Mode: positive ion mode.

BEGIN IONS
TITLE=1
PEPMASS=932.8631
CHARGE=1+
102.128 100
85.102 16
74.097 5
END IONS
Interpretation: Ion formula probably C59H114NO6+. RT = 1685 s Collision energy 30.
Peaks: 85.102: C6H13+

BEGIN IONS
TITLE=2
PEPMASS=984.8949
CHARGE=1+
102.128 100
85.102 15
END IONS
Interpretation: Ion formula probably C63H118NO6+. RT = 1685 s Collision energy 30.
Peaks: 85.102: C6H13+

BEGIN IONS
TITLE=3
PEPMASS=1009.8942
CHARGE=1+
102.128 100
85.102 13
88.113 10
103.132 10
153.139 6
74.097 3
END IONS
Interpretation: Small ions: 153.139 C9H17N2+, 102.128 C6H16N+, 88.113 C5H14N+, 85.102 C6H13+. RT = 1685 s Collision energy 30.

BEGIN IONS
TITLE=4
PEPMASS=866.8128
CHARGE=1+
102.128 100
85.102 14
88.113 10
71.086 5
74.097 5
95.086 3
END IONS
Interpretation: Small ions: 102.128 C6H16N+, 88.113 C5H14N+, 85.102 C6H13+. RT = 1685 s Collision energy 30.

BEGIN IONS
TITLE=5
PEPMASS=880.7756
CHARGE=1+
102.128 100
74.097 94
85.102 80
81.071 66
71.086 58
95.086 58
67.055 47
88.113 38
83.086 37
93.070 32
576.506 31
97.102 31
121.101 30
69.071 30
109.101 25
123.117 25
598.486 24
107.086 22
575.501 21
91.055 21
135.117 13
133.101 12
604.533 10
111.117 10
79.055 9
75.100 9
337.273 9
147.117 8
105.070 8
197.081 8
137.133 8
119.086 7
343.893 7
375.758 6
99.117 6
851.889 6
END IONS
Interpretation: Ion formula probably C57H102NO5+. RT = 1685 s Collision energy 30.
Peaks: 67.055: C5H7+ | 69.071: C5H9+ | 71.086: C5H11+ | 79.055: C6H7+ | 81.071: C6H9+ | 83.086: C6H11+ | 85.102: C6H13+ | 91.055: C7H7+ | 93.070: C7H9+ | 95.086: C7H11+ | 97.102: C7H13+ | 99.117: C7H15+ | 105.070: C8H9+ | 107.086: C8H11+ | 109.101: C8H13+ | 111.117: C8H15+ | 119.086: C9H11+ | 121.101: C9H13+ | 123.117: C9H15+ | 133.101: C10H13+ | 135.117: C10H15+ | 137.133: C10H17+ | 147.117: C11H15+ | 197.081: C10H13O4+ | 337.273: C21H37O3+ | 598.486: C38H64NO4+ | 604.533: C38H70NO4+

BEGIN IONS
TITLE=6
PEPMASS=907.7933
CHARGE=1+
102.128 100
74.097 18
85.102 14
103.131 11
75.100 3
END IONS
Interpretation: Small ions: 102.128 C6H16N+, 85.102 C6H13+, 74.097 C4H12N+. RT = 1687 s Collision energy 30.

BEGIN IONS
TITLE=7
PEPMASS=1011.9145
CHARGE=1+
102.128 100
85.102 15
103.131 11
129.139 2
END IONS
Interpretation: Small ions: 102.128 C6H16N+, 85.102 C6H13+. RT = 1687 s Collision energy 30.

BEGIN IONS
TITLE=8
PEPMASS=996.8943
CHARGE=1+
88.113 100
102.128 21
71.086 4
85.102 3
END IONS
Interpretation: Ion formula probably C64H118NO6+. RT = 1692 s Collision energy 30.
Peaks: 71.086: C5H11+

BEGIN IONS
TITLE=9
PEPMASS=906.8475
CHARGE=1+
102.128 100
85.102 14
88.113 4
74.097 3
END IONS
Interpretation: Ion formula probably C57H112NO6+. Likely class: Glycerolipids. RT = 1694 s Collision energy 30.
Peaks: 85.102: C6H13+

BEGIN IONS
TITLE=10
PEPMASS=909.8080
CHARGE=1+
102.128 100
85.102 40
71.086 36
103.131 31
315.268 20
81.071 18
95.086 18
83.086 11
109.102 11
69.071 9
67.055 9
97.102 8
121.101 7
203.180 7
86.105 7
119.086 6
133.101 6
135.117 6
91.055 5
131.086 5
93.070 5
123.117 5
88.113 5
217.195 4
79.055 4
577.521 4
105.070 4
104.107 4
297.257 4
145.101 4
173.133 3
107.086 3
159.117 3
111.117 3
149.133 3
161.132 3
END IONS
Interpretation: Small ions: 135.117 C10H15+, 133.101 C10H13+, 131.086 C10H11+, 123.117 C9H15+, 121.101 C9H13+, 119.086 C9H11+, 109.102 C8H13+, 102.128 C6H16N+, 97.102 C7H13+, 95.086 C7H11+, 93.070 C7H9+, 91.055 C7H7+, 85.102 C6H13+, 83.086 C6H11+, 81.071 C6H9+, 71.086 C5H11+, 69.071 C5H9+, 67.055 C5H7+. RT = 1694 s Collision energy 30.

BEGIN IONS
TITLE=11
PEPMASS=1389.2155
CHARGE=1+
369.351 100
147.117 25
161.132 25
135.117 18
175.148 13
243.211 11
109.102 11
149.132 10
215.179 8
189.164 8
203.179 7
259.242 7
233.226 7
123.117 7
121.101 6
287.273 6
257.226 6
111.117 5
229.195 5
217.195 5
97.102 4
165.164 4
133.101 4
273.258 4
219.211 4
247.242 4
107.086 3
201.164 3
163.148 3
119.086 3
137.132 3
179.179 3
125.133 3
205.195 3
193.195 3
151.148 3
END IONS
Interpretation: Small ions: 161.132 C12H17+, 149.132 C11H17+, 147.117 C11H15+, 135.117 C10H15+, 123.117 C9H15+, 121.101 C9H13+, 111.117 C8H15+, 109.102 C8H13+. RT = 1695 s Collision energy 30.

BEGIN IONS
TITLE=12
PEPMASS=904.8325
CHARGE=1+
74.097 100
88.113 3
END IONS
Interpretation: Ion formula probably C57H110NO6+. RT = 1697 s Collision energy 30.

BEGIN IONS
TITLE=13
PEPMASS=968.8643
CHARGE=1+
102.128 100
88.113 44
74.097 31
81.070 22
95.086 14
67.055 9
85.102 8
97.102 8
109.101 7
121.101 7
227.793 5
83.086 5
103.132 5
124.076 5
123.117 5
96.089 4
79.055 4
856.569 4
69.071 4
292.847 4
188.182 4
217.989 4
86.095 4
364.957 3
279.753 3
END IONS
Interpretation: Ion formula probably C62H114NO6+. A better scan would help confirm this. RT = 1697 s Collision energy 30.
Peaks: 67.055: C5H7+ | 69.071: C5H9+ | 79.055: C6H7+ | 81.070: C6H9+ | 83.086: C6H11+ | 85.102: C6H13+ | 95.086: C7H11+ | 97.102: C7H13+ | 109.101: C8H13+ | 121.101: C9H13+ | 123.117: C9H15+

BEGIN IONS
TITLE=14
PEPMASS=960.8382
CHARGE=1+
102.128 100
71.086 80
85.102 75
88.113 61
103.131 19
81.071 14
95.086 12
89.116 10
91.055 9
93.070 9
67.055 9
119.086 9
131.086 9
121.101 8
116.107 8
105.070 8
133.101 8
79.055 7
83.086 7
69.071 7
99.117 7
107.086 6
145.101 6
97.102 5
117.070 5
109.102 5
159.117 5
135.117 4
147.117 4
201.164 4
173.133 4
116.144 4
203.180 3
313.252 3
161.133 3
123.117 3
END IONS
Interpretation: Ion formula probably C63H110NO5+. Another ion of the same compound would help confirm this. RT = 1697 s Collision energy 30.
Peaks: 67.055: C5H7+ | 69.071: C5H9+ | 71.086: C5H11+ | 79.055: C6H7+ | 81.071: C6H9+ | 83.086: C6H11+ | 85.102: C6H13+ | 88.113: C5H14N+ | 91.055: C7H7+ | 93.070: C7H9+ | 95.086: C7H11+ | 97.102: C7H13+ | 99.117: C7H15+ | 102.128: C6H16N+ | 105.070: C8H9+ | 107.086: C8H11+ | 109.102: C8H13+ | 116.107: C6H14NO+ | 117.070: C9H9+ | 119.086: C9H11+ | 121.101: C9H13+ | 131.086: C10H11+ | 133.101: C10H13+ | 135.117: C10H15+ | 145.101: C11H13+ | 147.117: C11H15+ | 159.117: C12H15+ | 173.133: C13H17+ | 201.164: C15H21+

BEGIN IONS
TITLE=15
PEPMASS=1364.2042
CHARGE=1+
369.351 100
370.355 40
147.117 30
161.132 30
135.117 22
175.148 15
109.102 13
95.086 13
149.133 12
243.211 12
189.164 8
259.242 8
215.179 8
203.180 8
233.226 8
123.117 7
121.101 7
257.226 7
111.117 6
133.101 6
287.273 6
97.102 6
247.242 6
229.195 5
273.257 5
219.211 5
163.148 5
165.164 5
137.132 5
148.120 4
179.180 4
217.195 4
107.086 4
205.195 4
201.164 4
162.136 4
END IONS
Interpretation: Small ions: 161.132 C12H17+, 149.133 C11H17+, 147.117 C11H15+, 135.117 C10H15+, 133.101 C10H13+, 123.117 C9H15+, 121.101 C9H13+, 111.117 C8H15+, 109.102 C8H13+, 97.102 C7H13+, 95.086 C7H11+. RT = 1697 s Collision energy 30.

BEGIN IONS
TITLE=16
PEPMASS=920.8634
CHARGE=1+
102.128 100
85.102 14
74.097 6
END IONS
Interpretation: Ion formula probably C58H114NO6+. RT = 1699 s Collision energy 30.
Peaks: 85.102: C6H13+

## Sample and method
Organism or sample type: Homo sapiens
Mass spectrometer: Thermo Q Exactive Orbitrap
Preparation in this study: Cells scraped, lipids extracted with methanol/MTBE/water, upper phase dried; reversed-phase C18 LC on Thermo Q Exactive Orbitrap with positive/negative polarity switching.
Run details: extract: methanol/MTBE/water lipid extraction (upper MTBE phase); strain: MiaPaCa-2; material: pancreatic cancer cells; chromatography: Reversed phase; Cadenza CD-C18 HPLC column (3.0 μm) 2.0 mm i.d. x 150 mm length (Imtakt, CD025)
Study: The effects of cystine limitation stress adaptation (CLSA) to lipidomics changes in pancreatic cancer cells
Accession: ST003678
